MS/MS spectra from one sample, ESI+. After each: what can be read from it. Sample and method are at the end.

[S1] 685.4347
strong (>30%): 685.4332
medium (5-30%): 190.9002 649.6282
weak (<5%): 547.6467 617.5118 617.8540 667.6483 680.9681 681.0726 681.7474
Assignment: Composition C42H63NaO4P+; not identified further. This ion alone may not settle the call. Eluted at 984 s.

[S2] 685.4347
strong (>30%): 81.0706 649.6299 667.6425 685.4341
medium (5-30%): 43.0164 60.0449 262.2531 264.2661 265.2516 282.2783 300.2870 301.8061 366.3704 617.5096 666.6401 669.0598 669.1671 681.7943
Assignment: Composition C42H63NaO4P+; not identified further. This ion alone may not settle the call. Eluted at 984 s.

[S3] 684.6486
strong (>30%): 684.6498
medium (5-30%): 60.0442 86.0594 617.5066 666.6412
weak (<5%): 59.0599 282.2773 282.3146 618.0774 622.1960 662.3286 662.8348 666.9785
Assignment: Main product ions: 282.3146 C19H40N+, 282.2773 C18H36NO+, 86.0594 C4H8NO+, 60.0442 C2H6NO+. Best ion formula, uncertain: C42H86NO5+. Eluted at 985 s.

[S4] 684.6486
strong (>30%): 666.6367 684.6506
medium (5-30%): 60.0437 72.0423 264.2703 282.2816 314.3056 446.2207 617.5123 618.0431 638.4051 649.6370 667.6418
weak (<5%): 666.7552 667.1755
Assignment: Losses from the precursor: H2O to 666.6367. Likely the lipid Cer 42:0;O4 (C42H85NO5, [M+H]+). A better scan would help confirm this. (p = 0.75). Eluted at 985 s.

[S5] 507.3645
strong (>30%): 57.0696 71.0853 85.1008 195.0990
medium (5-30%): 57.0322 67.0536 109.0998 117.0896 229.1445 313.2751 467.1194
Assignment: Main product ions: 195.0990 C9H16NaO3+, 85.1008 C6H13+, 71.0853 C5H11+, 57.0696 C4H9+. Best ion formula, uncertain: C28H52NaO6+. Eluted at 986 s.

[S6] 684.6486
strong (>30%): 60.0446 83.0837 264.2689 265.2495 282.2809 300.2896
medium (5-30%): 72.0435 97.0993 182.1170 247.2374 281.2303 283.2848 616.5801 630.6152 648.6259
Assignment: Losses from the precursor: 3 H2O to 630.6152. Peaks explained: 300.2896 C18H38NO2+, 264.2689 C18H34N+, 60.0446 C2H6NO+. C42H86NO5+; most likely C42H85NO5 as [M+H]+. No structure assigned. Class: Sphingolipids. (p = 0.91). Eluted at 987 s.

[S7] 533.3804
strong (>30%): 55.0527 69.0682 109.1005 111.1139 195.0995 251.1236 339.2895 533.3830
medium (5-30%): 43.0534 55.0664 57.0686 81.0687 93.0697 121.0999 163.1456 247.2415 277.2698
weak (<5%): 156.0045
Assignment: Low-mass fragments fit 109.1005 C8H13+, 93.0697 C7H9+, 43.0534 C3H7+. Eluted at 988 s.

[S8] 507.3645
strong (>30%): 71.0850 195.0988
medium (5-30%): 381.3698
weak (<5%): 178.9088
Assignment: Best ion formula, uncertain: C28H52NaO6+. Eluted at 990 s.

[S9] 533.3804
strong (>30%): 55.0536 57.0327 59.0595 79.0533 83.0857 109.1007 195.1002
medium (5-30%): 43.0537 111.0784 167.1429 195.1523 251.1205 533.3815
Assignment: Low-mass fragments fit 109.1007 C8H13+, 57.0327 C3H5O+, 55.0536 C4H7+. Tentative formulas, best first: C28H49N6O4+ (83% of fragment height). Eluted at 993 s.

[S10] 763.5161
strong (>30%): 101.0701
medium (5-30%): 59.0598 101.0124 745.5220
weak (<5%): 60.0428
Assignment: Low-mass fragments fit 101.0701 C4H9N2O+, 59.0598 C2H7N2+. Eluted at 1003 s.

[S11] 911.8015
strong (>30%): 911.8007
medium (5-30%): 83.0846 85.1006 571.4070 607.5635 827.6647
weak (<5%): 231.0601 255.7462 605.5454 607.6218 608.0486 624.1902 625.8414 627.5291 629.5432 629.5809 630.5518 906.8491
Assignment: Low-mass fragments fit 85.1006 C6H13+, 83.0846 C6H11+. Eluted at 1004 s.

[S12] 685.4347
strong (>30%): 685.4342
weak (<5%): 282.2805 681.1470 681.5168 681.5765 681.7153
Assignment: Composition C42H63NaO4P+; not identified further. This ion alone may not settle the call. Eluted at 1005 s.

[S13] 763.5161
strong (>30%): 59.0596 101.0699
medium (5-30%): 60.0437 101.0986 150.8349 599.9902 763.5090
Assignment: Low-mass fragments fit 101.0699 C4H9N2O+, 60.0437 C2H6NO+, 59.0596 C2H7N2+. Eluted at 1007 s.

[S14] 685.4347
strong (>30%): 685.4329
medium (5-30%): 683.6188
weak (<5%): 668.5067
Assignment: Composition C42H63NaO4P+; not identified further. This ion alone may not settle the call. Eluted at 1007 s.

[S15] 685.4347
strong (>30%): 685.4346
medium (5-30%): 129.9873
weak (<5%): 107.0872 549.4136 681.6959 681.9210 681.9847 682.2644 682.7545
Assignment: Composition C42H63NaO4P+; not identified further. This ion alone may not settle the call. Eluted at 1007 s.

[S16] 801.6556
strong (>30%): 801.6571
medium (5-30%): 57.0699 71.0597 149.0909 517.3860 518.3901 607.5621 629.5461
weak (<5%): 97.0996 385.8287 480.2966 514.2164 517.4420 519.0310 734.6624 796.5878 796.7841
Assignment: Low-mass fragments fit 71.0597 C3H7N2+, 57.0699 C4H9+. Eluted at 1011 s.

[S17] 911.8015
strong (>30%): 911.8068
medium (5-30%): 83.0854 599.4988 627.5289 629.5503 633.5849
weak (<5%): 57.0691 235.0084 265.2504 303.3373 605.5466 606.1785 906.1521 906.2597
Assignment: Low-mass fragments fit 83.0854 C6H11+, 57.0691 C4H9+. Eluted at 1012 s.

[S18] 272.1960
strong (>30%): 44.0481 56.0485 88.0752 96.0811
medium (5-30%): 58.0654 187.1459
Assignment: Best ion formula, uncertain: C13H26N3O3+. A better scan would help confirm this. (p = 0.67). Eluted at 1017 s.

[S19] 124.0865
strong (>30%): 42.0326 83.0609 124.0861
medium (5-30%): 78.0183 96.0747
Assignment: Composition C6H10N3+; not identified further. A better scan would help confirm this. Eluted at 1018 s.

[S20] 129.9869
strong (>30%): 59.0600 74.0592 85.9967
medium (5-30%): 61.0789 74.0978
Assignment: Losses from the precursor: CO2 to 85.9967. Eluted at 1019 s.

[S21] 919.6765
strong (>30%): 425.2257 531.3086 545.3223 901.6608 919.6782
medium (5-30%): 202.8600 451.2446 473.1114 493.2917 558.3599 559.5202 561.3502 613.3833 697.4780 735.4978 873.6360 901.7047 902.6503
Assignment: Losses from the precursor: NH3 to 902.6503, C2H6O to 873.6360. Eluted at 1020 s.

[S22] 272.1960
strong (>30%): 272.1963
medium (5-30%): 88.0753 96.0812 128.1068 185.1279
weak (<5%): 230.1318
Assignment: Best ion formula, uncertain: C13H26N3O3+. A better scan would help confirm this. (p = 0.74). Eluted at 1024 s.

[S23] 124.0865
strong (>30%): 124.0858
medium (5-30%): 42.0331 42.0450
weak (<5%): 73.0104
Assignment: C6H10N3+; most likely C6H9N3 as [M+H]+. No structure assigned. (p = 0.78). Eluted at 1026 s.
Structure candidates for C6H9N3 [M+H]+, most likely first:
benzene-1,3,5-triamine, Nc1cc(N)cc(N)c1: 34%
benzene-1,2,4-triamine, Nc1ccc(N)c(N)c1: 4%
2-amino-4,6-dimethylpyrimidine, Cc1cc(C)nc(N)n1: 3%
something else: 59%

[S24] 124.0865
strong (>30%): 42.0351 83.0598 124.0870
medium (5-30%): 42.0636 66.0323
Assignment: Composition C6H10N3+; not identified further. Eluted at 1026 s.

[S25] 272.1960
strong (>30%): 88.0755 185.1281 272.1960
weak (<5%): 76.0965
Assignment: C13H26N3O3+; most likely C13H25N3O3 as [M+H]+. No structure assigned. A better scan would help confirm this. (p = 0.73). Eluted at 1028 s.

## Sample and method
Source: Aspergillus section Flavi
Instrument: Agilent Quadrupole Time-of-Flight LC/MS
Medium: Czapek yeast agar (CYA)
Material: agar culture plugs
Time: 7 days
Extract: isopropanol:ethyl acetate (1:3) with 1% formic acid
Project: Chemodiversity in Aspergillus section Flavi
